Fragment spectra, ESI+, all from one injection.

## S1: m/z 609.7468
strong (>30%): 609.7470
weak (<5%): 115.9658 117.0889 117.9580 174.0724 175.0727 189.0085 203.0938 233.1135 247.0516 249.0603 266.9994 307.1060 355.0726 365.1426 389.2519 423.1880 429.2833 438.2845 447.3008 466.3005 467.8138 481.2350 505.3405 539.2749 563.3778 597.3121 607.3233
Likely siloxane background ion. A better scan would help confirm this. (p = 0.93). tR 616 s.

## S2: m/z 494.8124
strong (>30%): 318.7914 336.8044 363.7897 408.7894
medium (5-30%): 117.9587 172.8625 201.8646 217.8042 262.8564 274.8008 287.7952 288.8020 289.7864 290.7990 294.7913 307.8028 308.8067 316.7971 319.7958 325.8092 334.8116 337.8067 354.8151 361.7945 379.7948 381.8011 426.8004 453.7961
Likely inorganic or metal-containing ion. (p = 0.80). tR 622 s.

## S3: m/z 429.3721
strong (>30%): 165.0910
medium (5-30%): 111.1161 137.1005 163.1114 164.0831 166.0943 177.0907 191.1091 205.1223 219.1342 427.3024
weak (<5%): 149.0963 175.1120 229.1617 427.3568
C29H49O2+; most likely C29H48O2 as [M+H]+. No structure assigned. Likely class: Prenol lipids. (p = 0.72). tR 624 s.
Peak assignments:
111.1161: C8H15+
149.0963: C10H13O+
163.1114: C11H15O+
165.0910: C10H13O2+
175.1120: C12H15O+
177.0907: C11H13O2+
205.1223: C13H17O2+
Candidates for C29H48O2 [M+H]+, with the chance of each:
C=C(C)CCCC(C)CCCC(C)CCCC1(C)CCc2c(C)c(O)c(C)c(C)c2O1 0.30
C=C(C)C(CCC(C)CCCC(C)C)CCC1(C)CCc2c(C)c(O)c(C)c(C)c2O1 0.03
none of these 0.67

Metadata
Species: Homo sapiens
Mass spectrometer: maXis
Sample: material: rectal swab; treatment: before probiotic supplement; method: C18 RP-UHPLC, positive, Bruker maXis Impact; clinical group: pregnant
Project: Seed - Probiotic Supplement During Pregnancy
